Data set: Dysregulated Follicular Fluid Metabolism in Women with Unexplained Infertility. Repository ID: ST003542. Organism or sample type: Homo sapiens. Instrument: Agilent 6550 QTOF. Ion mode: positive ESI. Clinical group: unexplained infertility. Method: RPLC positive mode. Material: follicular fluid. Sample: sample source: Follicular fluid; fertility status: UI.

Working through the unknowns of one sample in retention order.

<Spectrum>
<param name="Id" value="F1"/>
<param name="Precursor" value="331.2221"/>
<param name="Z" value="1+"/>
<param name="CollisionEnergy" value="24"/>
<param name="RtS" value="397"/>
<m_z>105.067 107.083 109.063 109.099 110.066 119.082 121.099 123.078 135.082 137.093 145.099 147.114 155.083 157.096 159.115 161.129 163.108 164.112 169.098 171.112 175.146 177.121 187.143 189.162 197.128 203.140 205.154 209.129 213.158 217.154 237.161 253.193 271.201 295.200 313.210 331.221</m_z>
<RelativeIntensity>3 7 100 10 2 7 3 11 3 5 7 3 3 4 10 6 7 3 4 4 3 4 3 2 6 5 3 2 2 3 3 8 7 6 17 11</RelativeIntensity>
<ann>"" "" "C7H9O+" "C8H13+" "" "" "" "" "" "" "C11H13+" "" "" "" "C12H15+" "" "" "" "" "" "" "" "" "" "" "" "" "" "" "" "" "C19H25+ (loss of C2H6O3)" "" "" "" "C21H31O3+ (precursor)"</ann>
</Spectrum>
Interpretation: Tentative composition C21H31O3+. This ion alone may not settle the call.

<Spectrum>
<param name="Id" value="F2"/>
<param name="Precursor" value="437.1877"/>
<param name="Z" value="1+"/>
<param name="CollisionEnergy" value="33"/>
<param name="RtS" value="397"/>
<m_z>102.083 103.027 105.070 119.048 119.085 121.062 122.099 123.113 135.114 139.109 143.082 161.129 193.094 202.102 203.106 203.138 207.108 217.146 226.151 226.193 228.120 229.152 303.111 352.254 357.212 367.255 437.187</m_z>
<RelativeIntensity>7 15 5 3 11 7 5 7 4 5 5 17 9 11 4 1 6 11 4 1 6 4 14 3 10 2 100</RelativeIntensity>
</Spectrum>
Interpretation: By mass alone: 119.085 C9H11+, 105.070 C8H9+.

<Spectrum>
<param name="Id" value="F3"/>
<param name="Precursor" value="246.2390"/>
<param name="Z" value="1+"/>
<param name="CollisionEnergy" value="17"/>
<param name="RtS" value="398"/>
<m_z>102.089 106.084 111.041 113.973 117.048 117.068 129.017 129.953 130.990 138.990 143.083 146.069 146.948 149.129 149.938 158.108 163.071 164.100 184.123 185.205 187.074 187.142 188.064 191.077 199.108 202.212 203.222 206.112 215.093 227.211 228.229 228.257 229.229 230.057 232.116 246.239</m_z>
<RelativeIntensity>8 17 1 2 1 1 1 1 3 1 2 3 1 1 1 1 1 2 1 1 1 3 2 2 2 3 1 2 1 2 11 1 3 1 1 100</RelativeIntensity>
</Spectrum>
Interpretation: Losses from the precursor: H2O to 228.229.

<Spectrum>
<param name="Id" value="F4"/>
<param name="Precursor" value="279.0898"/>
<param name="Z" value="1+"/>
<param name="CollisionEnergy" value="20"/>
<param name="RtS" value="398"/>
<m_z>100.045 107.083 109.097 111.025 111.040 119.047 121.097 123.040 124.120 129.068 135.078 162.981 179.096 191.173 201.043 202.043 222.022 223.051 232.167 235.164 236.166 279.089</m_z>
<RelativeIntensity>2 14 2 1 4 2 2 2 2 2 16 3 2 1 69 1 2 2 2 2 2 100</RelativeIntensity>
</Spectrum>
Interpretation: Composition C18H16OP+; not identified further. This scan alone may not settle the call.

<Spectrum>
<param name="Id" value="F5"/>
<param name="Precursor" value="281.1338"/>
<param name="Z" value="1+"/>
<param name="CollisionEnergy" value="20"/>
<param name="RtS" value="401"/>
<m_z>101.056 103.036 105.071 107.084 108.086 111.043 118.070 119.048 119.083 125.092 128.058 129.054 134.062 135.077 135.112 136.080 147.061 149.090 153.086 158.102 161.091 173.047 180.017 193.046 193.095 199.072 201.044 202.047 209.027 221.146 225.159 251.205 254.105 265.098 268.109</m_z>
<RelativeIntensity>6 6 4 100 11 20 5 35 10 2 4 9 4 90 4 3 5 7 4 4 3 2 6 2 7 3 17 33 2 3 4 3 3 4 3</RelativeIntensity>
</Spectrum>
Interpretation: Losses from the precursor: C6H10O4 to 135.077. By mass alone: 149.090 C5H13N2O3+, 129.054 C6H9O3+.

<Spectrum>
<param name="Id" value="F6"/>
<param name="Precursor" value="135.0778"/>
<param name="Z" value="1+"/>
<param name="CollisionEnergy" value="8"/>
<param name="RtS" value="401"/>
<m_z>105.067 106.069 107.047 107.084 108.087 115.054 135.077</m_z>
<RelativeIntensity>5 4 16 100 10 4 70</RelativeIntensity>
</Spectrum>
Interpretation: Losses from the precursor: CO to 107.084, C2H4 to 107.047.

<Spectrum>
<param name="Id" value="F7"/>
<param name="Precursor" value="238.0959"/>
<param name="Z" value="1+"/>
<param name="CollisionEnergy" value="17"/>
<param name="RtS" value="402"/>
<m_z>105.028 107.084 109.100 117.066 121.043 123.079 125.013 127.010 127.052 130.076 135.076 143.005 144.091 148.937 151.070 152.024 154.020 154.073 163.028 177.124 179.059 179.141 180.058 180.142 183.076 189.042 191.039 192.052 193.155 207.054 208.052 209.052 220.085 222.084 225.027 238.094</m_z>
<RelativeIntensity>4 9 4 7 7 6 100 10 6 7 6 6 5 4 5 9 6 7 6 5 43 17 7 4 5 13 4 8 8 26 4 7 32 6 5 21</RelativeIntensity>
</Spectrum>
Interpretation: Losses from the precursor: H2O to 220.085, CH5N to 207.054. By mass alone: 107.084 C8H11+.

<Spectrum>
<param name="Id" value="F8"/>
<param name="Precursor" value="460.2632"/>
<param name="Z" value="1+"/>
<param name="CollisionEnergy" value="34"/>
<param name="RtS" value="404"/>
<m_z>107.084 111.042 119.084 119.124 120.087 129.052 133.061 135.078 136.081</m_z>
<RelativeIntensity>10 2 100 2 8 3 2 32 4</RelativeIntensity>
<ann>"C8H11+" "" "C9H11+" "" "" "" "" "C9H11O+" ""</ann>
</Spectrum>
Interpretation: Tentative composition C26H38NO6+. This scan alone may not settle the call.

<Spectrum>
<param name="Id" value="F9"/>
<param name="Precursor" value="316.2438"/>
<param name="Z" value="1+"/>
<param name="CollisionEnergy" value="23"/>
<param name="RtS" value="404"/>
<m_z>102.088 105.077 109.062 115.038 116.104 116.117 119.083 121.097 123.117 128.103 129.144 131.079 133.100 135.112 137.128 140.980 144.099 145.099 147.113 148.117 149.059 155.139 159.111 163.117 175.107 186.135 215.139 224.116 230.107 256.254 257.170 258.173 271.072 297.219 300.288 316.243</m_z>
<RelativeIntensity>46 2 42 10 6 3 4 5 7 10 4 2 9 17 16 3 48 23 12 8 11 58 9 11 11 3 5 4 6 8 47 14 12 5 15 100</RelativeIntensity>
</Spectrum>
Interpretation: Losses from the precursor: C3H9N to 257.170. By mass alone: 115.038 C5H7O3+.

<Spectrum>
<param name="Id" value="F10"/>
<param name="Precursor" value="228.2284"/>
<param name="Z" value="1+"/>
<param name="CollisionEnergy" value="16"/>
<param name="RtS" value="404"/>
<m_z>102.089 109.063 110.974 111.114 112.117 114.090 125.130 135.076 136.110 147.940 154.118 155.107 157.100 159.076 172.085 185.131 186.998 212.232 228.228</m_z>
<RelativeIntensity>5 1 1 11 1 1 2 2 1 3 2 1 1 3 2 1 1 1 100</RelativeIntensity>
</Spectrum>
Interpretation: Unassigned.

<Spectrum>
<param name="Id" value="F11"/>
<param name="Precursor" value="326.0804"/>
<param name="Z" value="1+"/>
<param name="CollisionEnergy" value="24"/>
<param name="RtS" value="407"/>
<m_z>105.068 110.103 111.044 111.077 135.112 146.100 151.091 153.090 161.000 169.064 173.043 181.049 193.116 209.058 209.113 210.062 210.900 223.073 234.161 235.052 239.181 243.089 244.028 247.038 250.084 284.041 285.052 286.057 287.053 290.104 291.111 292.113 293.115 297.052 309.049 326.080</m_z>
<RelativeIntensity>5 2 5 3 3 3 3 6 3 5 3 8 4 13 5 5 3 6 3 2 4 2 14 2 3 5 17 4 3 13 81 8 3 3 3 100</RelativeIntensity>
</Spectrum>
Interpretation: Losses from the precursor: HCl to 290.104. By mass alone: 111.044 C6H7O2+. Tentative formulas, best first: C15H18Cl2N3O+ (score 0.13, explains 50%); C12H21ClNO5S+ (score 0.13, explains 56%).

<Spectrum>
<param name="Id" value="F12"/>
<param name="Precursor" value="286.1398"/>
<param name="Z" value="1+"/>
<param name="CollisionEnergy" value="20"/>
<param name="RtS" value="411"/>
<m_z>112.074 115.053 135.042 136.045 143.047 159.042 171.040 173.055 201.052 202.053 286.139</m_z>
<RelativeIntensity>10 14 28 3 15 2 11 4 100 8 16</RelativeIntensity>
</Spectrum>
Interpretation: Composition C17H20NO3+; not identified further. This scan alone may not settle the call. Some main peaks are unassigned, so the spectrum may be mixed.

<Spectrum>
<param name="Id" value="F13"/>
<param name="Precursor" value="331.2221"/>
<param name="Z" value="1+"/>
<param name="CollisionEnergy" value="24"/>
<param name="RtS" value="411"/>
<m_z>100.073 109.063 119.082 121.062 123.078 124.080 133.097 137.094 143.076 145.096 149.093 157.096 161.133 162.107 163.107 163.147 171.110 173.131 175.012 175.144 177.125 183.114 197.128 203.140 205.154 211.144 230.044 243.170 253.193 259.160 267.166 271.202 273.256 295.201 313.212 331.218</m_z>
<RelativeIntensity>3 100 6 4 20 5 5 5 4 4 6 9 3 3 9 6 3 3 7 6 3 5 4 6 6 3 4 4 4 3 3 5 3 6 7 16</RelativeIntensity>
<ann>"" "C7H9O+" "" "" "" "" "" "" "" "" "" "" "" "" "" "C12H19+" "" "" "" "" "" "C14H15+" "" "" "" "" "" "" "C19H25+ (loss of C2H6O3)" "" "" "C19H27O+ (loss of C2H4O2)" "" "" "C21H29O2+ (loss of H2O)" ""</ann>
</Spectrum>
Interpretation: Likely hydroxyprogesterone, CC(=O)C1(O)CCC2C3CCC4=CC(=O)CCC4(C)C3CCC21C or a close isomer (C21H30O3, [M+H]+). Likely class: Steroids and steroid derivatives. This scan alone may not settle the call.
Chance of each structure for C21H30O3 [M+H]+: hydroxyprogesterone, CC(=O)C1(O)CCC2C3CCC4=CC(=O)CCC4(C)C3CCC21C, p=40%; CC1CC2C(C(=O)CO)CCC2C2CCC3=CC(=O)CCC3(C)C12, p=8%; 16alpha-hydroxyprogesterone, CC(=O)C1C(O)CC2C3CCC4=CC(=O)CCC4(C)C3CCC21C, p=7%; CC1CC2C3CCC4=CC(=O)CCC4C3CCC2(C)C1C(=O)CO, p=7%; CC(=O)C1(O)CC(C)C2C3CCC4=CC(=O)CCC4C3CCC21C, p=6%; something else, p=32%

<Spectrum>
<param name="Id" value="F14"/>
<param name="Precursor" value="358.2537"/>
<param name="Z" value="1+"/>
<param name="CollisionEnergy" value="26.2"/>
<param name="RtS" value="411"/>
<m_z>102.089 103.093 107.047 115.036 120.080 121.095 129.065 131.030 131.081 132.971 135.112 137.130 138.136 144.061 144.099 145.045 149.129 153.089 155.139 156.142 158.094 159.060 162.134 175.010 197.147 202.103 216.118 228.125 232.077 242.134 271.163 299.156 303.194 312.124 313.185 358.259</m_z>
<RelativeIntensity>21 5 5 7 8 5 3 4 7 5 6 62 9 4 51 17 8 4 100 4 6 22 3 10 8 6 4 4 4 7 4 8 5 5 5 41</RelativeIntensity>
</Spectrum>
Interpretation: By mass alone: 158.094 C11H12N+, 120.080 C8H10N+.

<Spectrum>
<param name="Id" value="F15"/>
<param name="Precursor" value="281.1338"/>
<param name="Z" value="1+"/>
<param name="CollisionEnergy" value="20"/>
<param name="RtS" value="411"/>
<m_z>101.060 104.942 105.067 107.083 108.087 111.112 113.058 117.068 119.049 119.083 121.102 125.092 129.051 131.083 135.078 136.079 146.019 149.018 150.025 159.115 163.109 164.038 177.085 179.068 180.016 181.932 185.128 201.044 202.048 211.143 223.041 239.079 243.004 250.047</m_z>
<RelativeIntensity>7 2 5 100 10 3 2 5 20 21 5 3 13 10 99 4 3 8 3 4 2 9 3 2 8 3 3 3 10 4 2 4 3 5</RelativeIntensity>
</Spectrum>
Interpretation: Losses from the precursor: C6H10O4 to 135.078. By mass alone: 101.060 C5H9O2+.

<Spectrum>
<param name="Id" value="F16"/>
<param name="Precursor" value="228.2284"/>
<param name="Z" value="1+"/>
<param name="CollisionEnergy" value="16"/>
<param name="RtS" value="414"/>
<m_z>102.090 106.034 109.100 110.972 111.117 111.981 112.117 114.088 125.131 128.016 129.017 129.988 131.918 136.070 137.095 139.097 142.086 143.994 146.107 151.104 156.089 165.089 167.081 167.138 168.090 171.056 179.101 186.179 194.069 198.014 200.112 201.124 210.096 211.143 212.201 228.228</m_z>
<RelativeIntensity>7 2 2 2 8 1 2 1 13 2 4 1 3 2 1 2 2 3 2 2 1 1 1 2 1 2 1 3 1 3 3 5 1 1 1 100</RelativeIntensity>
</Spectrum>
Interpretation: Unassigned.
